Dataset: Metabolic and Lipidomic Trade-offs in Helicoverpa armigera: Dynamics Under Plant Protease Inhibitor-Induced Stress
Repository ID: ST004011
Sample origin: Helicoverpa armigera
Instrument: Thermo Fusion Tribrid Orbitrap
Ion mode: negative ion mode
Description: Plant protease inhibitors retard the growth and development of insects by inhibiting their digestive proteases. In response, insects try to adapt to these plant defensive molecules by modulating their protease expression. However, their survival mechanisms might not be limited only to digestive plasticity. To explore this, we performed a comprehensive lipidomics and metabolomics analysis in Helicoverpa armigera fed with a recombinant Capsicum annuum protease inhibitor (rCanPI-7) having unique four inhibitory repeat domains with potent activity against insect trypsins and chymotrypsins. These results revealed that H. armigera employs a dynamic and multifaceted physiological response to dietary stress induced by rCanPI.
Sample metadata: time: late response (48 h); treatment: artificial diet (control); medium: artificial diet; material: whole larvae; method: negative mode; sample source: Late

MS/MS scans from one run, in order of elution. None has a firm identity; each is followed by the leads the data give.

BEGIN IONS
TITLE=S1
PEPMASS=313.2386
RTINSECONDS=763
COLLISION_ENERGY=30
75.008 21 C2H3O3-
129.092 9 C7H13O2-
135.145 9
171.102 16 C9H15O3-
183.139 38 C11H19O2-
195.015 9
201.113 49 C10H17O4-
255.233 15 C16H31O2- (loss of C2H2O2)
266.915 10
277.217 11 C18H29O2- (loss of 2 H2O)
288.753 8
295.228 19 C18H31O3- (loss of H2O)
313.238 100 C18H33O4- precursor
END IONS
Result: Likely the lipid FA 18:1;O2 (C18H34O4, [M-H]-).

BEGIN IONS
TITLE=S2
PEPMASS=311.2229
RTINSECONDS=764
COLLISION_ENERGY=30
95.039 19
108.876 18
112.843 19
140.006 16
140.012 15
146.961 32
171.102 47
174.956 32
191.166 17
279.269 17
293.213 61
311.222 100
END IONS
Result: Ion formula C18H31O4-; adduct and structure open.

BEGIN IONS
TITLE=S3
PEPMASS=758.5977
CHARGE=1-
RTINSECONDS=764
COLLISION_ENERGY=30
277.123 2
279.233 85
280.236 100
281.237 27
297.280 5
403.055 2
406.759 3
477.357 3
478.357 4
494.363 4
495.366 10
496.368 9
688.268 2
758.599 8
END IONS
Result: Best ion formula, uncertain: C43H83NO7P-. What was isolated is the M+2 isotope of that ion.

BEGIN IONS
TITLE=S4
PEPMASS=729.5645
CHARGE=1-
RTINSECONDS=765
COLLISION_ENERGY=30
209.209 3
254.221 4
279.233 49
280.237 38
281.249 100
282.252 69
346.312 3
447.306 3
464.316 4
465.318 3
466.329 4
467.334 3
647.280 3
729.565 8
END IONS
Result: Likely the lipid PE O-36:2 (C41H80NO7P, [M-H]-). What was isolated is the M+1 isotope of that ion.

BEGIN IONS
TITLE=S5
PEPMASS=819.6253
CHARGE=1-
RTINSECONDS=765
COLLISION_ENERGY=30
78.959 11 O3P-
168.043 46 C4H11NO4P-
187.187 5
238.851 4
269.249 7 C17H33O2-
270.251 8
279.233 13 C18H31O2-
280.236 7
281.250 24 C18H33O2-
282.252 19
404.341 4
510.403 5
574.703 5
759.602 100 C42H84N2O7P- (loss of C2H4O2)
END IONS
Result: Tentatively the lipid SM 38:1;O3 (C43H87N2O7P, [M+HCOO]-).

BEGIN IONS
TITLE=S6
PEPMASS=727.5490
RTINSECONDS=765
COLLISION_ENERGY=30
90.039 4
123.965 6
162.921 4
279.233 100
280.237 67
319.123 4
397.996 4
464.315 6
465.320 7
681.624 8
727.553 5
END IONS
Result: Tentatively the lipid PE O-36:3 (C41H78NO7P, [M-H]-). What was isolated is the M+1 isotope of that ion.

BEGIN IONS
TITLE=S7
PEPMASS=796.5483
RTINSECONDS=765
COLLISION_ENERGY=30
255.233 11 C16H31O2-
279.233 48 C18H31O2-
281.249 100 C18H33O2-
283.265 7 C18H35O2-
314.311 5
371.119 5
406.198 4
406.351 4
433.913 4
464.314 9
648.222 4
687.694 4
728.561 12
744.611 7
END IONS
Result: Tentatively the lipid PE O-36:2 (C41H80NO7P, [M-H+HCOONa]-). This ion alone may not settle the call.

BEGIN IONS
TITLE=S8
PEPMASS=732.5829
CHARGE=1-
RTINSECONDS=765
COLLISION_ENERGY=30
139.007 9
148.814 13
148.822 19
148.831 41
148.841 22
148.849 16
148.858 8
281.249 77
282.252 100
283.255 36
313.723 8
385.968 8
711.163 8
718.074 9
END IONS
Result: Ion formula C41H81NO7P-; adduct and structure open. What was isolated is the M+2 isotope of that ion.

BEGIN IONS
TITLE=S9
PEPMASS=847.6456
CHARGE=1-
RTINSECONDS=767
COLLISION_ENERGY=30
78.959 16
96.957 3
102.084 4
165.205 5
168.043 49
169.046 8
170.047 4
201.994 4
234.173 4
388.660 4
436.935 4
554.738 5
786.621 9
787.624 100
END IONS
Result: Tentatively the lipid SM 40:2;O3 (C45H89N2O7P, [M+HCOO]-). What was isolated is the M+2 isotope of that ion.

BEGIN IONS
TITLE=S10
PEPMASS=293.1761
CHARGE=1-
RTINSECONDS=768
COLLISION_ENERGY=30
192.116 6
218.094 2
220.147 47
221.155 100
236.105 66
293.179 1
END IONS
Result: Tentative formulas, best first: C17H25O4-, score 0.89. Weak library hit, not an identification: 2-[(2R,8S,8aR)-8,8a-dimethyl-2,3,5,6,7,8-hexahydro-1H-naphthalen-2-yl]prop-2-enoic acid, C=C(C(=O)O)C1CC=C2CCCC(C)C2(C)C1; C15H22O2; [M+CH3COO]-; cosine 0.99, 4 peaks.

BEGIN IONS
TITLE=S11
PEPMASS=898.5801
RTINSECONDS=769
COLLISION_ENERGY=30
112.985 100 C2H2NaO4-
188.060 5
220.974 5
278.239 5
279.233 9 C18H31O2-
287.163 5
354.384 6
423.931 5
460.762 5
578.843 6
589.409 6
632.949 5
782.269 5
862.469 6
END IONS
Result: Best ion formula, uncertain: C46H86NNaO12P-. This ion alone may not settle the call.

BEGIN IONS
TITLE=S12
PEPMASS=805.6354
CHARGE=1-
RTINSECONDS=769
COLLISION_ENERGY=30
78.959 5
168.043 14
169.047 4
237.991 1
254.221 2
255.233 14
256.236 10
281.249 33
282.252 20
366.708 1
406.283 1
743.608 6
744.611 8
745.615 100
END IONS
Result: Likely the lipid SM 38:1;O2 (C43H87N2O6P, [M+HCOO]-). What was isolated is the M+2 isotope of that ion.

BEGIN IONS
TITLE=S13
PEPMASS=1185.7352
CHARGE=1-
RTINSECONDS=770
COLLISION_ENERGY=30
78.959 10 O3P-
96.077 9
112.986 10
134.834 9
152.996 100 C3H6O5P-
184.164 9
193.808 8
267.838 8
279.233 100 C18H31O2-
415.227 27
433.238 39
469.342 11
1122.200 11
END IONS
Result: Ion C63H111O16P2-, likely [M-H]- of C63H112O16P2; structure open.
Structure candidates for C63H112O16P2 [M-H]-, most likely first: CCCCCC=CCC=CCCCCCCCC(=O)OCC(O)COP(=O)(O)OCC(O)COP(=O)(O)OCC(COC(=O)CCCCCCCC=CCC=CCCCCC)OC(=O)CCCCCCCC=CCC=CCCCCC 0.30; 1,2,2'-trilinoleoyl-,1'-monolysocardiolipin, CCCCCC=CCC=CCCCCCCCC(=O)OCC(COP(=O)(O)OCC(O)COP(=O)(O)OCC(CO)OC(=O)CCCCCCCC=CCC=CCCCCC)OC(=O)CCCCCCCC=CCC=CCCCCC 0.15; not listed 0.55

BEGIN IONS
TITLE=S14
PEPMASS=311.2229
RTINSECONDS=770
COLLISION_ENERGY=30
91.070 20
146.961 29
149.097 29 C10H13O-
171.102 57 C9H15O3-
174.956 40
211.134 26 C12H19O3-
251.201 18 C16H27O2- (loss of C2H4O2)
287.275 20
293.212 100 C18H29O3- (loss of H2O)
311.223 83 C18H31O4- precursor
END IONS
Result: Best ion formula, uncertain: C18H31O4-.

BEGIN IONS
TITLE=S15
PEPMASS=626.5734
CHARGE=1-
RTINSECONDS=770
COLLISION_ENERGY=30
264.877 25
273.090 19
406.702 25
548.543 27 C36H70NO2- (loss of C2H6O3)
580.571 100 C37H74NO3- (loss of CH2O2)
610.873 25
612.485 23
END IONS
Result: Best ion formula, uncertain: C38H76NO5-. Likely class: Sphingolipids.

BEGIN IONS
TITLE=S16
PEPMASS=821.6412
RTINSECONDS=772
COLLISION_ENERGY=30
78.959 6 O3P-
168.043 45 C4H11NO4P-
279.233 5 C18H31O2-
281.249 6 C18H33O2-
283.265 5 C18H35O2-
317.695 4
648.426 4
686.640 4
686.748 4
761.617 100 C42H86N2O7P- (loss of C2H4O2)
END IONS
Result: Likely the lipid SM 38:0;O3 (C43H89N2O7P, [M+HCOO]-).

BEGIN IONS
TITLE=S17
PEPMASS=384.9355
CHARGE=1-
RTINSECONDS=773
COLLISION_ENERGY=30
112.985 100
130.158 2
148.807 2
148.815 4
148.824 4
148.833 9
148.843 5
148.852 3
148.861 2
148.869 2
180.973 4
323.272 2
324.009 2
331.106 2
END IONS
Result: Reads as inorganic or metal-containing ion.

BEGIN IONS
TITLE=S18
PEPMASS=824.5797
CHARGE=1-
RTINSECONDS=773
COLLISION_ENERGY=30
168.043 2
252.216 2
277.217 3
279.233 69 C18H31O2-
280.236 3
281.249 100 C18H33O2-
282.252 5
283.264 12 C18H35O2-
284.268 2
476.352 4
492.347 5 C25H51NO6P-
494.363 5 C25H53NO6P-
699.860 2
756.590 14
END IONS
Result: Tentatively the lipid PE O-38:2 (C43H84NO7P, [M-H+HCOONa]-). This ion alone may not settle the call.

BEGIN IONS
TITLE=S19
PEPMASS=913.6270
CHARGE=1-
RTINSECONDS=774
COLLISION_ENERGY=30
88.896 8
89.983 7 CNO4-
112.985 100 C2H2NaO4-
143.862 8
168.043 13
184.196 7
212.264 7
406.660 9
406.689 10
421.245 8
785.619 35
842.729 9
END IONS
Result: Best ion formula, uncertain: C47H91N2NaO11P-. This ion alone may not settle the call.

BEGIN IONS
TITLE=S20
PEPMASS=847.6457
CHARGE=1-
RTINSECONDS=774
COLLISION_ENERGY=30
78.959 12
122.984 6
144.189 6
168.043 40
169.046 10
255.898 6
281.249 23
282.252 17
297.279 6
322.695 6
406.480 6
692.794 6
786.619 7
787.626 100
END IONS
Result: Tentatively the lipid SM 40:2;O3 (C45H89N2O7P, [M+HCOO]-). What was isolated is the M+2 isotope of that ion.

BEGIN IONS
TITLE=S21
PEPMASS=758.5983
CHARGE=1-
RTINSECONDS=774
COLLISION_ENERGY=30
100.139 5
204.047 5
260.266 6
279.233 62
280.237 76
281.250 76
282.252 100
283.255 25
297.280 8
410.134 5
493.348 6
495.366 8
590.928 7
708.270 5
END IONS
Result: Best ion formula, uncertain: C43H83NO7P-. What was isolated is the M+2 isotope of that ion.

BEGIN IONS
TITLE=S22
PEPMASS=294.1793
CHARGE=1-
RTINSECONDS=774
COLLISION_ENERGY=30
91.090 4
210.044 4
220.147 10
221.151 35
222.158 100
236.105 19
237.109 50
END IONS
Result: Ion formula C17H25O4-; adduct and structure open. What was isolated is the M+1 isotope of that ion.

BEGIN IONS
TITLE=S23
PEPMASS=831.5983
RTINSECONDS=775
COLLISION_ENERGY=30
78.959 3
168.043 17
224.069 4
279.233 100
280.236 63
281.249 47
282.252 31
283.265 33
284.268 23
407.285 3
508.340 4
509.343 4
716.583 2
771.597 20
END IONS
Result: Likely the lipid PC 36:2 (C44H84NO8P, [M+HCOO]-). What was isolated is the M+1 isotope of that ion.

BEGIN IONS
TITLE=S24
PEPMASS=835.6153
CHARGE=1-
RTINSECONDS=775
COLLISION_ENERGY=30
78.959 8 O3P-
168.043 54 C4H11NO4P-
169.047 4
281.248 37 C18H33O2-
282.252 52
283.255 22
283.267 8
284.271 15
285.271 11
342.404 3
558.275 3
770.833 4
775.635 100
785.615 7
END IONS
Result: Best ion formula, uncertain: C44H88N2O10P-. This ion alone may not settle the call.

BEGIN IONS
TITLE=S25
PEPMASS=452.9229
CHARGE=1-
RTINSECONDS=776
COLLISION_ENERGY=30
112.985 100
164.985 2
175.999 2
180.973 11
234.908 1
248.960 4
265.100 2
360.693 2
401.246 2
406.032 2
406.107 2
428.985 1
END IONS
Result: Reads as inorganic or metal-containing ion.

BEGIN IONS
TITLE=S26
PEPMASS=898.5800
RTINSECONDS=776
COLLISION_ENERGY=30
91.102 8
112.985 100 C2H2NaO4-
187.781 7
556.853 9
699.339 8
END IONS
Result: Best ion formula, uncertain: C46H86NNaO12P-. This ion alone may not settle the call.

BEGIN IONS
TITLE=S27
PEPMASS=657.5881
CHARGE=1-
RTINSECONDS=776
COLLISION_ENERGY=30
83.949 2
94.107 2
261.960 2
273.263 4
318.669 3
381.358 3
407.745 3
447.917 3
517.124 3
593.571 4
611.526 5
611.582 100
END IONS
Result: Ion formula C39H78NO6-; adduct and structure open. Likely class: Sphingolipids. What was isolated is the M+1 isotope of that ion.

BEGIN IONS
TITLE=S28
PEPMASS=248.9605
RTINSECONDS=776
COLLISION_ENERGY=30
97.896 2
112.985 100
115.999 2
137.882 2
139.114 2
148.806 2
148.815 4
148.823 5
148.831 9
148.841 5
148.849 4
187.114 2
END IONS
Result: Reads as inorganic or metal-containing ion.

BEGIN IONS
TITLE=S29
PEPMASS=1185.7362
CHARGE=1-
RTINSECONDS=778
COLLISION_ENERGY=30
86.067 9
152.996 100 C3H6O5P-
170.111 10 C13H14-•
253.731 10
274.230 10
279.233 73 C18H31O2-
285.054 10 C12H14O6P-
326.012 10
366.092 11
415.228 17
433.235 18 C21H38O7P-
533.829 11
649.001 9
806.207 11
END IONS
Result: Best ion formula, uncertain: C63H111O16P2-.
Structure candidates for C63H112O16P2 [M-H]-, most likely first: CCCCCC=CCC=CCCCCCCCC(=O)OCC(O)COP(=O)(O)OCC(O)COP(=O)(O)OCC(COC(=O)CCCCCCCC=CCC=CCCCCC)OC(=O)CCCCCCCC=CCC=CCCCCC 0.30; 1,2,2'-trilinoleoyl-,1'-monolysocardiolipin, CCCCCC=CCC=CCCCCCCCC(=O)OCC(COP(=O)(O)OCC(O)COP(=O)(O)OCC(CO)OC(=O)CCCCCCCC=CCC=CCCCCC)OC(=O)CCCCCCCC=CCC=CCCCCC 0.15; not listed 0.55
